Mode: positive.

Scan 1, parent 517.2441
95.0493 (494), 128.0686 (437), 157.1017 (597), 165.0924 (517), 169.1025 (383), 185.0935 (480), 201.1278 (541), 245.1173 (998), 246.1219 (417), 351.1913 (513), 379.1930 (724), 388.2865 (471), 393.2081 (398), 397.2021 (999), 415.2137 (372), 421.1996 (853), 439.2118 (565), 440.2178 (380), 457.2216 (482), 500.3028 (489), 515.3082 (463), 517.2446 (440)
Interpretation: Ion formula probably C28H37O9+. Estimated probability 0.89. RT 189 s.
Peak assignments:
517.2446 precursor
457.2216 C26H33O7+ (C2H4O2 lost)
439.2118 C26H31O6+ (C2H6O3 lost)
415.2137 C24H31O6+
397.2021 C24H29O5+
393.2081 C25H29O4+
379.1930 C24H27O4+
245.1173 C15H17O3+
201.1278 C14H17O+
169.1025 C13H13+
165.0924 C10H13O2+
157.1017 C12H13+
95.0493 C6H7O+

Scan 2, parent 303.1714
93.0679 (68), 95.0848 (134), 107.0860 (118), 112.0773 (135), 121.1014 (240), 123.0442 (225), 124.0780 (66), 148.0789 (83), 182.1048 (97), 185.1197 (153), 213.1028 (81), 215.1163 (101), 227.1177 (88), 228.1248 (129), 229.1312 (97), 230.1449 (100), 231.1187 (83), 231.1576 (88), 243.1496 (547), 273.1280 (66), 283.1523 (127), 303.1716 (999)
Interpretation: Ion formula probably C17H23N2O3+. RT 190 s.

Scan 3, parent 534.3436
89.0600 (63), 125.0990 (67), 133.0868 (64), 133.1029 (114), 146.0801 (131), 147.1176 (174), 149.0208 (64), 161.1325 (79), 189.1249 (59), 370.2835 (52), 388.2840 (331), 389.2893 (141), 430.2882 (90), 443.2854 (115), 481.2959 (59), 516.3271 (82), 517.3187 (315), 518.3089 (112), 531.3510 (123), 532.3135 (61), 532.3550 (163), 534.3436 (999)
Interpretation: Ion formula probably C30H48NO7+. RT 193 s.

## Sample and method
Species: Homo sapiens
Instrument: maXis
Preparation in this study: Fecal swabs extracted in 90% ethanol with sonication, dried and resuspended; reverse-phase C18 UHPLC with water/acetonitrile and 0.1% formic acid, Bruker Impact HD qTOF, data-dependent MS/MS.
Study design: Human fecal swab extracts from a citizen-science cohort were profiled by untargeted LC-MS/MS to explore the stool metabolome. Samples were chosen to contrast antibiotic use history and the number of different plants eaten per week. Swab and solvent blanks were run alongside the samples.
Material: feces (swab extract)
Extract: 90% ethanol
Dataset: AMG 500 09202016
